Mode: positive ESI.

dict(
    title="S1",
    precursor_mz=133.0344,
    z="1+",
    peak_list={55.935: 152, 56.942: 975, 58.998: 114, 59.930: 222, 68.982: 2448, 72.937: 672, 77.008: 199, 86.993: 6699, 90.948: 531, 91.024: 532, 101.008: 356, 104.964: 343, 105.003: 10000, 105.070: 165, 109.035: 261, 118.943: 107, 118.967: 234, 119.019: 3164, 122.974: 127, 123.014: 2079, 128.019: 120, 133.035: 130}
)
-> Reads as magnesium adduct ion (MgC3H9O4+). (p = 0.97). RT = 9.0 min Collision energy 60.

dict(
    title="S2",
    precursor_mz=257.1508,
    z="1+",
    peak_list={55.054: (5630, "C4H7+"), 56.965: 1981, 57.070: (5933, "C4H9+ from *C(C)(C)C"), 57.079: 1847, 67.054: (7637, "C5H7+ (C10H15NaO2 lost)"), 69.070: (6304, "C5H9+ (C10H13NaO2 lost)"), 71.049: (2576, "C4H7O+ (C11H15NaO lost)"), 79.054: (3855, "C6H7+ (C9H15NaO2 lost)"), 80.998: (1986, "C4HO2+ (C11H21Na lost)"), 81.070: (9800, "C6H9+ (C9H13NaO2 lost)"), 84.960: 2040, 91.055: (4290, "C7H7+ benzyl/tropylium"), 94.895: 2004, 95.086: (10000, "C7H11+ (C8H11NaO2 lost)"), 109.101: (3794, "C8H13+ (C7H9NaO2 lost)"), 121.134: 2170, 196.196: 2198, 210.103: 2076, 227.107: 4360}
)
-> Likely 3,5-Ditert-butyl-4-hydroxybenzaldehyde, CC(C)(C)c1cc(C=O)cc(C(C)(C)C)c1O (C15H22O2, [M+Na]+). This ion alone may not settle the call. (p = 0.77). RT = 9.2 min Collision energy 60.

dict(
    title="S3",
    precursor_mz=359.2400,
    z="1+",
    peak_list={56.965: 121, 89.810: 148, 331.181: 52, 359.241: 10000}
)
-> The ion is C17H36NaO6+. This ion alone may not settle the call. RT = 9.0 min Collision energy 60.

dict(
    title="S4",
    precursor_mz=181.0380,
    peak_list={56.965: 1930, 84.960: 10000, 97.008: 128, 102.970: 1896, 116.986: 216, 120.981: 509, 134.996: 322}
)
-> Reads as inorganic or metal-containing ion. (p = 0.80). RT = 9.1 min Collision energy 60.

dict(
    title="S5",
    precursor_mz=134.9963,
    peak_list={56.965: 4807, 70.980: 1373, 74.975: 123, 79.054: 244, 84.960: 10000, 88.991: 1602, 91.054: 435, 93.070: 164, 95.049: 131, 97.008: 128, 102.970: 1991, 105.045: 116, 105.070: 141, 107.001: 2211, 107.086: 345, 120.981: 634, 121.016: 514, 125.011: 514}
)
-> Reads as calcium adduct ion (CaC2H7O4+). (p = 0.78). RT = 9.0 min Collision energy 60.

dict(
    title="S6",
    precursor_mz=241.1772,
    peak_list={55.054: (688, "C4H7+ (C8H19NaO3 lost)"), 57.070: 334, 67.054: (651, "C5H7+ (C7H19NaO3 lost)"), 69.070: (1166, "C5H9+ (C7H17NaO3 lost)"), 71.032: 173, 71.086: 191, 79.054: (524, "C6H7+ (C6H19NaO3 lost)"), 81.031: (10000, "C3H6NaO+ (C9H20O2 lost)"), 81.070: (673, "C6H9+ (C6H17NaO3 lost)"), 83.086: (458, "C6H11+ (C6H15NaO3 lost)"), 84.960: 187, 91.055: 571, 93.070: (482, "C7H9+ (C5H17NaO3 lost)"), 95.049: 338, 95.086: (622, "C7H11+ (C5H15NaO3 lost)"), 97.101: 362, 107.086: 345, 109.101: (438, "C8H13+ (C4H13NaO3 lost)"), 110.071: 949, 121.101: 305, 123.117: 305, 149.133: 216, 153.089: (1617, "C7H14NaO2+ (C5H12O lost)"), 167.085: 246, 176.195: 235, 241.179: (403, "C12H26NaO3+ precursor")}
)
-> Best ion formula, uncertain: C12H26NaO3+. This scan alone may not settle the call. (p = 0.79). RT = 9.1 min Collision energy 60.

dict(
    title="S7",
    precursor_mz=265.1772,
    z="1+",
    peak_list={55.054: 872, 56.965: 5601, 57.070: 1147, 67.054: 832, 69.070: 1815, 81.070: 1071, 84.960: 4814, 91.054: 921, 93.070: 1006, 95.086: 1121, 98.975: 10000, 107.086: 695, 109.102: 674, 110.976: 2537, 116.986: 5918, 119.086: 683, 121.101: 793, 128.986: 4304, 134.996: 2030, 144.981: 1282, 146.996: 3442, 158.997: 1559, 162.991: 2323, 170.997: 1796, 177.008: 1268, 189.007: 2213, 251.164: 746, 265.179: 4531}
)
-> By mass alone: 109.102 C8H13+, 95.086 C7H11+, 81.070 C6H9+, 69.070 C5H9+, 67.054 C5H7+, 57.070 C4H9+, 55.054 C4H7+. No confident formula. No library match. The spectrum may be mixed. RT = 9.0 min Collision energy 60.

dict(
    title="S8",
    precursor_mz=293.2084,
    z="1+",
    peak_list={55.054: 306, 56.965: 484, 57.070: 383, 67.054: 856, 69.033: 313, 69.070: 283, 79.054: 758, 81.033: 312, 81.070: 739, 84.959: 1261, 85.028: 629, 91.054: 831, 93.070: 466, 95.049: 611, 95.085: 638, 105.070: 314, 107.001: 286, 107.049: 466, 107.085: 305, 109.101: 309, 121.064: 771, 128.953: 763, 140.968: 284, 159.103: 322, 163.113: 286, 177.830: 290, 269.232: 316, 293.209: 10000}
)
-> By mass alone: 109.101 C8H13+, 95.085 C7H11+, 93.070 C7H9+, 91.054 C7H7+, 85.028 C4H5O2+, 81.070 C6H9+, 81.033 C5H5O+, 79.054 C6H7+, 69.070 C5H9+, 69.033 C4H5O+, 67.054 C5H7+, 57.070 C4H9+, 55.054 C4H7+. Commonly read as 91.054 (benzyl or tropylium), though other structures fit. No confident formula. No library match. RT = 9.2 min Collision energy 60.

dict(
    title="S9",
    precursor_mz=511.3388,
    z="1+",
    peak_list={127.834: 175, 449.339: (69, "C29H46NaO2+ (CH2O3 lost)"), 467.349: (599, "C29H48NaO3+ (CO2 lost)"), 511.340: (10000, "C30H48NaO5+ precursor")}
)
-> [M+Na]+ of C30H48O5; a weak lead is euscaphic acid, CC1CCC2(C(=O)O)CCC3(C)C(=CCC4C5(C)CC(O)C(O)C(C)(C)C5CCC43C)C2C1(C)O or something close to it. (p = 0.52). RT = 9.1 min Collision energy 60.
Candidates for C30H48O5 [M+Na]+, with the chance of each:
- euscaphic acid, CC1CCC2(C(=O)O)CCC3(C)C(=CCC4C5(C)CC(O)C(O)C(C)(C)C5CCC43C)C2C1(C)O (0.32)
- Asiatic Acid, CC1CCC2(C(=O)O)CCC3(C)C(=CCC4C5(C)CC(O)C(O)C(C)(CO)C5CCC43C)C2C1C (0.10)
- uncaric acid, CC1CCC2(C(=O)O)CCC3(C)C(=CCC4C5(C)CCC(O)C(C)(C)C5C(O)CC43C)C2C1(C)O (0.04)
- arjunic acid, CC1(C)CCC2(C(=O)O)CCC3(C)C(=CCC4C5(C)CC(O)C(O)C(C)(C)C5CCC43C)C2C1O (0.03)
- none of these (0.51)

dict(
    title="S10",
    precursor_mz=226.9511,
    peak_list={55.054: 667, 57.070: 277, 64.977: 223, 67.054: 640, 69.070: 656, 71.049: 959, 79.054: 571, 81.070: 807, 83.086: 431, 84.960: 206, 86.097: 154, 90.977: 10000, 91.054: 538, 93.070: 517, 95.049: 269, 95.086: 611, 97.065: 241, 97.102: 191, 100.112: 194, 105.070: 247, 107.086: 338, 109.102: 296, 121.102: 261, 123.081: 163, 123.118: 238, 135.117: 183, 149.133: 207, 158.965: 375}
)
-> Reads as salt cluster ion (C3H3O6Na4+). (p = 0.97) The spectrum may be mixed. RT = 9.2 min Collision energy 60.

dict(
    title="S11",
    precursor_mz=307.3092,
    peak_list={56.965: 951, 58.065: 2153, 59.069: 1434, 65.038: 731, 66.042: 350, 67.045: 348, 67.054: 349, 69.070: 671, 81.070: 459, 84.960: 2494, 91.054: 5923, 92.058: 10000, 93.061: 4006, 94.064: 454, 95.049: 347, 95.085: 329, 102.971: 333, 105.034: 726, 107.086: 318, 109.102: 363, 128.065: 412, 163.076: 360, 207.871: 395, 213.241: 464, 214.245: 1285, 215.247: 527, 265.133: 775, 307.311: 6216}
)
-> By mass alone: 91.054 C7H7+, 69.070 C5H9+, 65.038 C5H5+, 58.065 C3H8N+. Commonly read as 91.054 (benzyl or tropylium), though other structures fit. No confident formula. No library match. RT = 9.1 min Collision energy 60.

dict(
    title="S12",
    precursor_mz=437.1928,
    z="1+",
    peak_list={69.070: (134, "C5H9+"), 71.001: 106, 79.054: (133, "C6H7+"), 81.972: 111, 115.068: 109, 148.167: 116, 169.120: (141, "C8H18NaO2+"), 226.029: 136, 303.121: (881, "C15H20NaO5+ (C9H10O lost)"), 304.035: 139, 437.193: (10000, "C24H30NaO6+ precursor")}
)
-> C24H30NaO6+; most likely C24H30O6 as [M+Na]+. No structure assigned. This scan alone may not settle the call. (p = 0.91). RT = 9.2 min Collision energy 60.
Candidates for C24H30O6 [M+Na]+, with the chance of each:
- Dimethyldibenzylidene sorbitol, Cc1ccc(C2OC3COC(c4ccc(C)c(C)c4)OC3C(C(O)CO)O2)cc1C (0.21)
- CCc1ccc(C2OC3COC(c4ccc(CC)cc4)OC3C(C(O)CO)O2)cc1 (0.05)
- Cc1ccc(C2OC3COC(c4ccc(C)cc4C)OC3C(C(O)CO)O2)c(C)c1 (0.04)
- Cc1ccc(C2OCC(C3OC(c4ccc(C)c(C)c4)OC3C(O)CO)O2)cc1C (0.04)
- none of these (0.66)

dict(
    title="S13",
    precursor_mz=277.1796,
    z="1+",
    peak_list={57.070: (7280, "C4H9+"), 79.054: 140, 91.054: (497, "C7H7+ (C10H18O3 lost)"), 95.049: 328, 105.070: 284, 107.049: 256, 119.086: 221, 123.044: (446, "C7H7O2+ (C10H18O lost)"), 128.062: 123, 129.070: 191, 131.086: 308, 133.101: 139, 135.081: 120, 147.044: 197, 157.101: 120, 159.081: 198, 159.117: 316, 161.096: 268, 163.075: 336, 165.055: 217, 177.127: 146, 179.107: (2896, "C11H15O2+ (C6H10O lost)"), 183.117: 131, 217.159: 368, 219.138: (585, "C14H19O2+ (C3H6O lost)"), 221.117: 135, 235.169: (10000, "C15H23O2+ (C2H2O lost)"), 277.180: (6763, "C17H25O3+ precursor")}
)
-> [M+H]+ of C17H24O3; a weak lead is (2,6-ditert-butyl-4-formylphenyl) acetate, CC(=O)Oc1c(C(C)(C)C)cc(C=O)cc1C(C)(C)C or something close to it. (p = 0.50). RT = 9.2 min Collision energy 60.
Candidates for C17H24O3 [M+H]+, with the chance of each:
- (2,6-ditert-butyl-4-formylphenyl) acetate, CC(=O)Oc1c(C(C)(C)C)cc(C=O)cc1C(C)(C)C (0.38)
- (2,4-ditert-butyl-6-formylphenyl) acetate, CC(=O)Oc1c(C=O)cc(C(C)(C)C)cc1C(C)(C)C (0.05)
- (3,6-ditert-butyl-2-formylphenyl) acetate, CC(=O)Oc1c(C(C)(C)C)ccc(C(C)(C)C)c1C=O (0.03)
- CC(=O)OC=C1C=C(C(C)(C)C)C(=O)C(C(C)(C)C)=C1 (0.03)
- none of these (0.51)

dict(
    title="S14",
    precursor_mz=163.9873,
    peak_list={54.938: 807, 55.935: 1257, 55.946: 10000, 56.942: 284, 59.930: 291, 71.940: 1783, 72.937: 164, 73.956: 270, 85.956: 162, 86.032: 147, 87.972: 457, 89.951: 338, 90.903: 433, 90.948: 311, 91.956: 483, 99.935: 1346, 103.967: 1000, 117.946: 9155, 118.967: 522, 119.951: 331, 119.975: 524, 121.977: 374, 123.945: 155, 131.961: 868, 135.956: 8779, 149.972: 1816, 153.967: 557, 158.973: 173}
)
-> Reads as inorganic or metal-containing ion. (p = 0.80). RT = 9.0 min Collision energy 60.

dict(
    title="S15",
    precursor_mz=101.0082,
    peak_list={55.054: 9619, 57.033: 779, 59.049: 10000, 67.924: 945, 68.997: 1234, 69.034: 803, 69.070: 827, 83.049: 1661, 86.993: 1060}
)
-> No confident formula. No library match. RT = 9.2 min Collision energy 60.

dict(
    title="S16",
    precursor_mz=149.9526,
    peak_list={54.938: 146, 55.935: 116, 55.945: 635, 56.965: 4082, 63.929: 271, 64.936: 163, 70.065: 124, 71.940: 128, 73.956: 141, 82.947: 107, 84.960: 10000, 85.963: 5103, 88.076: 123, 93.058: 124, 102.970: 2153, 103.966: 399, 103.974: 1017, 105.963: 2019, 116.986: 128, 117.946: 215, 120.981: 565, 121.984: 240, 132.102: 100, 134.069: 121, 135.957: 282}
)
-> Reads as inorganic or metal-containing ion. (p = 0.80). RT = 9.2 min Collision energy 60.

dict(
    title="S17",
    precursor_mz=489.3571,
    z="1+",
    peak_list={67.054: (2549, "C5H7+"), 69.070: (1869, "C5H9+"), 79.054: (3535, "C6H7+"), 81.070: (3079, "C6H9+"), 91.054: (7603, "C7H7+"), 93.070: (6089, "C7H9+"), 95.086: (3828, "C7H11+"), 105.070: (8589, "C8H9+"), 107.086: (6074, "C8H11+"), 109.101: (2025, "C8H13+"), 117.070: (1750, "C9H9+"), 119.086: (10000, "C9H11+"), 121.101: (3779, "C9H13+"), 131.086: (5205, "C10H11+"), 133.101: (5547, "C10H13+"), 135.117: (2512, "C10H15+"), 145.101: (4573, "C11H13+"), 147.117: (6616, "C11H15+"), 159.117: (3481, "C12H15+"), 161.132: (1387, "C12H17+"), 175.148: (1599, "C13H19+"), 177.164: (1847, "C13H21+"), 187.148: (4624, "C14H19+"), 189.164: (2321, "C14H21+"), 201.164: (9116, "C15H21+"), 205.159: (7119, "C14H21O+"), 219.175: (1593, "C15H23O+"), 407.332: (1477, "C29H43O+ (CH6O4 lost)")}
)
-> C30H49O5+; most likely C30H48O5 as [M+H]+. No structure assigned. Likely class: Prenol lipids. (p = 0.97). RT = 9.1 min Collision energy 60.
Candidates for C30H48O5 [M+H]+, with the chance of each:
- euscaphic acid, CC1CCC2(C(=O)O)CCC3(C)C(=CCC4C5(C)CC(O)C(O)C(C)(C)C5CCC43C)C2C1(C)O (0.11)
- Asiatic Acid, CC1CCC2(C(=O)O)CCC3(C)C(=CCC4C5(C)CC(O)C(O)C(C)(CO)C5CCC43C)C2C1C (0.09)
- CC1CC(C(=O)O)C2CCC3(C)C(=CCC4C5(C)CC(O)C(O)C(C)(CO)C5CCC43C)C2C1C (0.05)
- CC1CCC2(C(=O)O)CCC3(C)C(=CCC4C5(C)CCC(O)(O)C(C)(CO)C5CCC43C)C2C1C (0.03)
- arjunic acid, CC1(C)CCC2(C(=O)O)CCC3(C)C(=CCC4C5(C)CC(O)C(O)C(C)(C)C5CCC43C)C2C1O (0.03)
- none of these (0.69)

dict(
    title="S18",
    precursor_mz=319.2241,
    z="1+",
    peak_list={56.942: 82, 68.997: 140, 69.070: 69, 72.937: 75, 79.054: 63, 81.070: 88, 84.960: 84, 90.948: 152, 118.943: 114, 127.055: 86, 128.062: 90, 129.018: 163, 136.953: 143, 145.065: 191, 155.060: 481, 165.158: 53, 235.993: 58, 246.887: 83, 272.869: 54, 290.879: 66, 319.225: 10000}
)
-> The ion is C18H32NaO3+. This ion alone may not settle the call. RT = 9.0 min Collision energy 60.

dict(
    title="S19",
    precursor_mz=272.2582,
    peak_list={52.962: 124, 55.054: 235, 56.965: 181, 57.070: (1880, "C4H9+"), 58.065: (6338, "C3H8N+"), 69.070: 226, 71.085: (611, "C5H11+"), 79.054: 172, 81.070: 170, 84.960: 331, 85.101: 194, 91.108: 158, 104.071: (2476, "C4H10NO2+ (C12H24 lost)"), 109.101: 152, 224.196: 152, 272.259: (10000, "C16H34NO2+ precursor")}
)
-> [M+H]+ of C16H33NO2; probably 2-(Dodecyldimethylammonio)acetate, CCCCCCCCCCCC[N+](C)(C)CC(=O)[O-] or a near isomer. Likely class: Carboxylic acids and derivatives. (p = 0.81). RT = 9.1 min Collision energy 60.
Candidates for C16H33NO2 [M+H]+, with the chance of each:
- 2-(Dodecyldimethylammonio)acetate, CCCCCCCCCCCC[N+](C)(C)CC(=O)[O-] (0.81)
- none of these (0.19)

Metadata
MS platform: Thermo Q Exactive Orbitrap
Method: positive mode, data-dependent top5 MS2
Run type: pooled QC
Sample: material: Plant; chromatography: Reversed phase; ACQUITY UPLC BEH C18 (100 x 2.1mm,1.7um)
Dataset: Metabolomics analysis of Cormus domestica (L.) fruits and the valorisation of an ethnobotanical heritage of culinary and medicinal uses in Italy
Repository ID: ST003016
